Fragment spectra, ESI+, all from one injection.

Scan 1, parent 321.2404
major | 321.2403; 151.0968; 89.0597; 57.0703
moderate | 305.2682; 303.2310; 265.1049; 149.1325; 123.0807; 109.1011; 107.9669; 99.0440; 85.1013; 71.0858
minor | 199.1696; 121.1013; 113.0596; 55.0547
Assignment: Best ion formula, uncertain: C18H34NaO3+. This ion alone may not settle the call. Observed at 5.6 min.
Peak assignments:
  m/z 55.0547 C4H7+
  m/z 57.0703 C4H9+
  m/z 71.0858 C5H11+
  m/z 85.1013 C6H13+
  m/z 99.0440 C5H7O2+
  m/z 109.1011 C8H13+
  m/z 113.0596 C6H9O2+
  m/z 121.1013 C9H13+
  m/z 123.0807 C8H11O+ (loss of C10H23NaO2)
  m/z 149.1325 C11H17+ (loss of C7H17NaO3)
  m/z 199.1696 C12H23O2+ (loss of C6H11NaO)
  m/z 303.2310 C18H32NaO2+ (loss of H2O)
  m/z 321.2403 precursor

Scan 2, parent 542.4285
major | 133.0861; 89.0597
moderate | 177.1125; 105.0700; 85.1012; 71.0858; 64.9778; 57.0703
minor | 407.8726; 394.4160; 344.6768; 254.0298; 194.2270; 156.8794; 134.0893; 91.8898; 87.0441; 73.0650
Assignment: [M+NH4]+ of C27H56O9; a weak lead is CCCCCCCCCCCOCCOCCOCCOCCOCCOCCOCCOCCO or something close to it. Class: Organooxygen compounds. Observed at 5.7 min.
Peak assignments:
  m/z 57.0703 C4H9+
  m/z 71.0858 C5H11+
  m/z 73.0650 C4H9O+
  m/z 85.1012 C6H13+
  m/z 87.0441 C4H7O2+
  m/z 89.0597 C4H9O2+
  m/z 105.0700 C8H9+
  m/z 133.0861 C6H13O3+
  m/z 177.1125 C8H17O4+
Candidates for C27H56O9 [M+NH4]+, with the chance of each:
  CCCCCCCCCCCOCCOCCOCCOCCOCCOCCOCCOCCO: 57%
  none of these: 43%

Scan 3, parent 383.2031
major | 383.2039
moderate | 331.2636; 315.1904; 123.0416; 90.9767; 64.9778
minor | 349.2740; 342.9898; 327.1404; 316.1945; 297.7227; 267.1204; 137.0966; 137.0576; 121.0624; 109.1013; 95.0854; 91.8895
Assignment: Best ion formula, uncertain: C18H32NaO7+. Observed at 5.8 min.

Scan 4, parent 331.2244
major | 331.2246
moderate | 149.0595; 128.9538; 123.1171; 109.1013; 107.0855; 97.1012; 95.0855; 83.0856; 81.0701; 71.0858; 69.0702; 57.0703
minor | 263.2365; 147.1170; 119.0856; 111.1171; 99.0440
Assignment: Best ion formula, uncertain: C19H32NaO3+. This ion alone may not settle the call. Observed at 5.9 min.
Peak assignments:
  m/z 57.0703 C4H9+
  m/z 69.0702 C5H9+
  m/z 71.0858 C5H11+
  m/z 81.0701 C6H9+
  m/z 83.0856 C6H11+
  m/z 95.0855 C7H11+
  m/z 97.1012 C7H13+
  m/z 99.0440 C5H7O2+
  m/z 107.0855 C8H11+
  m/z 109.1013 C8H13+
  m/z 111.1171 C8H15+
  m/z 119.0856 C9H11+
  m/z 123.1171 C9H15+
  m/z 147.1170 C11H15+ (loss of C8H17NaO3)
  m/z 149.0595 C9H9O2+ (loss of C10H23NaO)
  m/z 263.2365 C18H31O+ (loss of CHNaO2)
  m/z 331.2246 precursor

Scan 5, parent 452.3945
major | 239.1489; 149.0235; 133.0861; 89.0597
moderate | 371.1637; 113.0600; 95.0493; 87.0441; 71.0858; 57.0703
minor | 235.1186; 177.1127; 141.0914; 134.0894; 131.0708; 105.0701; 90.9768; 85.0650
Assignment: Ion C24H54NO6+, likely [M+NH4]+ of C24H50O6; structure open. Observed at 6.0 min.
Peak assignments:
  m/z 57.0703 C4H9+
  m/z 71.0858 C5H11+
  m/z 85.0650 C5H9O+
  m/z 87.0441 C4H7O2+
  m/z 95.0493 C6H7O+
  m/z 105.0701 C8H9+
  m/z 113.0600 C6H9O2+
  m/z 131.0708 C6H11O3+
  m/z 141.0914 C8H13O2+
  m/z 239.1489 C10H23O6+
Candidates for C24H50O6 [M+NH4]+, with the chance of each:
  CCCCCCCCCCCCCCOCCOCCOCCOCCOCCO: 34%
  none of these: 66%

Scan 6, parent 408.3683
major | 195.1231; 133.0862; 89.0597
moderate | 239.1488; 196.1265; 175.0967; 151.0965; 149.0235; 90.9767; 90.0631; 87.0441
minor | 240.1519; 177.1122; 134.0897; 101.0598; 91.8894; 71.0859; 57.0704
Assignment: [M+NH4]+ of C22H46O5; a weak lead is 2-[2-[2-(2-tetradecoxyethoxy)ethoxy]ethoxy]ethanol, CCCCCCCCCCCCCCOCCOCCOCCOCCO or something close to it. Class: Organooxygen compounds. Observed at 6.0 min.
Peak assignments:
  m/z 57.0704 C4H9+
  m/z 71.0859 C5H11+
  m/z 87.0441 C4H7O2+
  m/z 101.0598 C5H9O2+
  m/z 151.0965 C6H15O4+
  m/z 175.0967 C8H15O4+
  m/z 195.1231 C8H19O5+
Candidates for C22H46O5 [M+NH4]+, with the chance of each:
  2-[2-[2-(2-tetradecoxyethoxy)ethoxy]ethoxy]ethanol, CCCCCCCCCCCCCCOCCOCCOCCOCCO: 61%
  none of these: 39%

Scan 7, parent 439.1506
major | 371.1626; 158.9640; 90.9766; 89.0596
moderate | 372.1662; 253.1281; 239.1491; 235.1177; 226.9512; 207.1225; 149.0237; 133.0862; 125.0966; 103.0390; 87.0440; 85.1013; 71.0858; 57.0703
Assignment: Fragments with one fitting formula: 133.0862 C6H13O3+, 125.0966 C8H13O+, 103.0390 C4H7O3+, 89.0596 C4H9O2+, 87.0440 C4H7O2+, 85.1013 C6H13+, 71.0858 C5H11+, 57.0703 C4H9+. Often a marker: 133.0862 (polyethylene glycol unit), 89.0596 (polyethylene glycol unit); isomers are possible. Observed at 6.0 min.

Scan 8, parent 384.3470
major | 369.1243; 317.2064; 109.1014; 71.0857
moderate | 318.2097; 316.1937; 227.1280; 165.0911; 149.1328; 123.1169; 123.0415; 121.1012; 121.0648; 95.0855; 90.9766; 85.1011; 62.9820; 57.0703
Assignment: Fragments with one fitting formula: 149.1328 C11H17+, 123.1169 C9H15+, 121.1012 C9H13+, 121.0648 C8H9O+, 109.1014 C8H13+, 95.0855 C7H11+, 85.1011 C6H13+, 71.0857 C5H11+, 57.0703 C4H9+. Observed at 6.1 min.

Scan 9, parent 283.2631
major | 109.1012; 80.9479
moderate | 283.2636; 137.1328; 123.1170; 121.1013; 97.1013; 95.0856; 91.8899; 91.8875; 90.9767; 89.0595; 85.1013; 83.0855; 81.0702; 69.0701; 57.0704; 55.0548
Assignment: Ion formula C18H35O2+; adduct and structure open. Observed at 6.2 min.
Peak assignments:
  m/z 55.0548 C4H7+
  m/z 57.0704 C4H9+
  m/z 69.0701 C5H9+
  m/z 81.0702 C6H9+
  m/z 83.0855 C6H11+
  m/z 85.1013 C6H13+ (loss of C12H22O2)
  m/z 95.0856 C7H11+ (loss of C11H24O2)
  m/z 97.1013 C7H13+ (loss of C11H22O2)
  m/z 109.1012 C8H13+ (loss of C10H22O2)
  m/z 121.1013 C9H13+ (loss of C9H22O2)
  m/z 123.1170 C9H15+ (loss of C9H20O2)
  m/z 137.1328 C10H17+ (loss of C8H18O2)
  m/z 283.2636 precursor

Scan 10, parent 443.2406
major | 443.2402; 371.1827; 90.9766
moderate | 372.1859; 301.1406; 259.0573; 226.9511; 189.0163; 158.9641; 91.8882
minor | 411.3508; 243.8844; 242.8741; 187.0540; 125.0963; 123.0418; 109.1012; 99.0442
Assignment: Best ion formula, uncertain: C24H36NaO6+. Much of the strong signal is not assigned to this ion. Observed at 6.2 min.

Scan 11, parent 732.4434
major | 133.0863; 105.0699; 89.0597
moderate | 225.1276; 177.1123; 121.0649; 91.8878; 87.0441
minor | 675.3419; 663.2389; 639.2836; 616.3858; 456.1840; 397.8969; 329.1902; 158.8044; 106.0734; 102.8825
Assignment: Fragments with one fitting formula: 133.0863 C6H13O3+, 121.0649 C8H9O+, 105.0699 C8H9+, 89.0597 C4H9O2+, 87.0441 C4H7O2+. Often a marker: 133.0863 (polyethylene glycol unit), 89.0597 (polyethylene glycol unit); isomers are possible. Formula candidates: C39H62N3O10+ (score 0.13, explains 65%). Observed at 6.3 min.

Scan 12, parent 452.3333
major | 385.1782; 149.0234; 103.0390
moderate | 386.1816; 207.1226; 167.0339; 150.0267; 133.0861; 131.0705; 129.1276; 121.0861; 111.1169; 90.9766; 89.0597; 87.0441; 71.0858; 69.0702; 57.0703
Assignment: Fragments with one fitting formula: 133.0861 C6H13O3+, 131.0705 C6H11O3+, 129.1276 C8H17O+, 121.0861 C5H13O3+, 111.1169 C8H15+, 103.0390 C4H7O3+, 89.0597 C4H9O2+, 87.0441 C4H7O2+, 71.0858 C5H11+, 69.0702 C5H9+, 57.0703 C4H9+. Often a marker: 133.0861 (polyethylene glycol unit), 89.0597 (polyethylene glycol unit); isomers are possible. Observed at 6.4 min.

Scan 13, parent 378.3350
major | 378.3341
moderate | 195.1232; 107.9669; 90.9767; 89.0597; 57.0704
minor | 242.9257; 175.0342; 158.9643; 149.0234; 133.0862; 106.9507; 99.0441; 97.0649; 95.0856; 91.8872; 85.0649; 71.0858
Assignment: Ion C22H45NNaO2+, likely [M+Na]+ of C22H45NO2; structure open. This ion alone may not settle the call. Observed at 6.5 min.
Peak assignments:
  m/z 57.0704 C4H9+
  m/z 71.0858 C5H11+
  m/z 85.0649 C5H9O+
  m/z 95.0856 C7H11+
  m/z 97.0649 C6H9O+
  m/z 99.0441 C5H7O2+
  m/z 378.3341 precursor

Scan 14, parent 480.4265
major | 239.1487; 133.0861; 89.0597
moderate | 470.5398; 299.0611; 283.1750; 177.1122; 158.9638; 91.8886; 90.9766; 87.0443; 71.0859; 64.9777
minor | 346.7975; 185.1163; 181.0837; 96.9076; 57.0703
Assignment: Fragments with one fitting formula: 133.0861 C6H13O3+, 89.0597 C4H9O2+, 87.0443 C4H7O2+, 71.0859 C5H11+, 57.0703 C4H9+. Often a marker: 133.0861 (polyethylene glycol unit), 89.0597 (polyethylene glycol unit); isomers are possible. Observed at 6.6 min.

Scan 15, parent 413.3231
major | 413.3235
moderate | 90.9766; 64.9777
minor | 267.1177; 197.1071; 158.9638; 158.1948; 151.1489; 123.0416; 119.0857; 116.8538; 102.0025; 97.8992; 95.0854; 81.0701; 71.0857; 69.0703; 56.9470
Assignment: Ion formula C22H46NaO5+; adduct and structure open. This ion alone may not settle the call. Observed at 6.6 min.

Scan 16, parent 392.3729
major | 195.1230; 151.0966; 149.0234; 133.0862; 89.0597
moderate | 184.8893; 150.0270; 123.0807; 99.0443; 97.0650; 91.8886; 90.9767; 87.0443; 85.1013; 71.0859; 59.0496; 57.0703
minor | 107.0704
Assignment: [M+NH4]+ of C22H46O4; a weak lead is 2-[2-(2-hexadecoxyethoxy)ethoxy]ethanol, CCCCCCCCCCCCCCCCOCCOCCOCCO or something close to it. Observed at 6.7 min.
Peak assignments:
  m/z 57.0703 C4H9+
  m/z 59.0496 C3H7O+
  m/z 71.0859 C5H11+
  m/z 85.1013 C6H13+
  m/z 87.0443 C4H7O2+
  m/z 97.0650 C6H9O+
  m/z 99.0443 C5H7O2+
  m/z 107.0704 C4H11O3+
  m/z 123.0807 C8H11O+
  m/z 151.0966 C6H15O4+
Candidates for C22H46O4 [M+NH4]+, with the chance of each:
  2-[2-(2-hexadecoxyethoxy)ethoxy]ethanol, CCCCCCCCCCCCCCCCOCCOCCOCCO: 53%
  none of these: 47%

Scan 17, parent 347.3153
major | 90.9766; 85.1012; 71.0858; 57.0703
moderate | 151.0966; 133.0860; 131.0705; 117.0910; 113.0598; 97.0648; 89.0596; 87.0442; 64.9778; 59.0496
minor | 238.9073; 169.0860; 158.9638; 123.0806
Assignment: [M+H]+ of C20H42O4; a weak lead is 2-[2-(2-tetradecoxyethoxy)ethoxy]ethanol, CCCCCCCCCCCCCCOCCOCCOCCO or something close to it. Observed at 6.8 min.
Peak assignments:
  m/z 57.0703 C4H9+
  m/z 59.0496 C3H7O+
  m/z 71.0858 C5H11+
  m/z 85.1012 C6H13+
  m/z 87.0442 C4H7O2+
  m/z 97.0648 C6H9O+
  m/z 113.0598 C6H9O2+
  m/z 117.0910 C6H13O2+
  m/z 123.0806 C8H11O+
  m/z 131.0705 C6H11O3+
  m/z 151.0966 C6H15O4+ (loss of C14H28)
Candidates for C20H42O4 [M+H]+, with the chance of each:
  2-[2-(2-tetradecoxyethoxy)ethoxy]ethanol, CCCCCCCCCCCCCCOCCOCCOCCO: 53%
  CC(C)CCCCCCCCCCCOCCOCCOCCO (in silico): 3%
  none of these: 44%

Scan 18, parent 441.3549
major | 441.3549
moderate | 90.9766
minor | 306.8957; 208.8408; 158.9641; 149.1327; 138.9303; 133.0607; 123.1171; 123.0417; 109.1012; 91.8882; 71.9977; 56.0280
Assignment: Ion formula C24H50NaO5+; adduct and structure open. This ion alone may not settle the call. Observed at 7.3 min.

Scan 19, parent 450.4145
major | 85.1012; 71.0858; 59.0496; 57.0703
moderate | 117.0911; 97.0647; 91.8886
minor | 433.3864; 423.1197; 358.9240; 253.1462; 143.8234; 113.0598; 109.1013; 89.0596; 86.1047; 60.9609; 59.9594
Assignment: Ion C25H56NO5+, likely [M+NH4]+ of C25H52O5; structure open. Observed at 7.5 min.
Peak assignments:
  m/z 57.0703 C4H9+
  m/z 59.0496 C3H7O+
  m/z 71.0858 C5H11+
  m/z 85.1012 C6H13+
  m/z 97.0647 C6H9O+
  m/z 109.1013 C8H13+
  m/z 113.0598 C6H9O2+
  m/z 117.0911 C6H13O2+
Candidates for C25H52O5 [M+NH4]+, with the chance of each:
  CCCCCCCCCCCCCOCC(C)OCC(C)OCC(C)OCC(C)O (in silico): 19%
  none of these: 81%

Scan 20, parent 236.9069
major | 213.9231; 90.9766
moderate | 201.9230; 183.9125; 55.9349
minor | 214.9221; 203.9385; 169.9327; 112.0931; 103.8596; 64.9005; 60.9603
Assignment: Reads as inorganic or metal-containing ion. Observed at 9.0 min.

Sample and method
This injection: blank or medium control
